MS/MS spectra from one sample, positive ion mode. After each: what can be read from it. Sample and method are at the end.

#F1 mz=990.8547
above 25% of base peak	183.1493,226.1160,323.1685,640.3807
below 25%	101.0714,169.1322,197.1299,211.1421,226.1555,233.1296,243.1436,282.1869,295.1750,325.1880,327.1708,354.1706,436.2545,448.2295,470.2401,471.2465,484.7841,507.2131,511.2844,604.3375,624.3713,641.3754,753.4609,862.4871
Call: Fragments with one fitting formula: 101.0714 C4H9N2O+. Eluted at 5.5 min.

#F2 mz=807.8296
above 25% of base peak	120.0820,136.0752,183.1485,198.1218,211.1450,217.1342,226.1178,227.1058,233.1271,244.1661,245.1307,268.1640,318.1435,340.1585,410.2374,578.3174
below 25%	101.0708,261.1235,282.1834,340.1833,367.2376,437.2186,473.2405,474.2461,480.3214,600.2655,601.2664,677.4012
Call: Fragments with one fitting formula: 101.0708 C4H9N2O+. Eluted at 4.8 min.

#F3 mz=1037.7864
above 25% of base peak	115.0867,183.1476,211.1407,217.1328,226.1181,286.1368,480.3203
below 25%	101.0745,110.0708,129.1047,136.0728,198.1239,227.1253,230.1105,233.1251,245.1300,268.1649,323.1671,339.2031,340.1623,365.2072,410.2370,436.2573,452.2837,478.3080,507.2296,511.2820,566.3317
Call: Fragments with one fitting formula: 115.0867 C5H11N2O+, 110.0708 C5H8N3+. Eluted at 5.3 min.

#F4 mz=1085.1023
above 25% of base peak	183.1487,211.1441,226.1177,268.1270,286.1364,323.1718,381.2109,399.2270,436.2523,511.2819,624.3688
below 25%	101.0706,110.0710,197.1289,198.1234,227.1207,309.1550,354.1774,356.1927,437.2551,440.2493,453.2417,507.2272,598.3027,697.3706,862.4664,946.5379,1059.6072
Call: Fragments with one fitting formula: 110.0710 C5H8N3+, 101.0706 C4H9N2O+. Commonly read as 110.0710 (histidine immonium), though other structures fit. Eluted at 5.1 min.

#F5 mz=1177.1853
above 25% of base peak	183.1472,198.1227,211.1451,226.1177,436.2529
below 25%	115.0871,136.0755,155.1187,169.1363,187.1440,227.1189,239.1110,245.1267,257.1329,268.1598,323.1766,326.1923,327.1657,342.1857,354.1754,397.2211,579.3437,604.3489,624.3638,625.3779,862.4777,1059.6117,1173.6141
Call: Fragments with one fitting formula: 155.1187 C8H15N2O+, 115.0871 C5H11N2O+. Eluted at 5.2 min.

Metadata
Sample origin: Homo sapiens
Acquired on: maXis
Extract: methanol-water (4:1)
Material: breast milk
Method: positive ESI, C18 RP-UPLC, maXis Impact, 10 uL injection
Clinical group: healthy
Tags: breast milk, GNPS, SEED CMI
MassIVE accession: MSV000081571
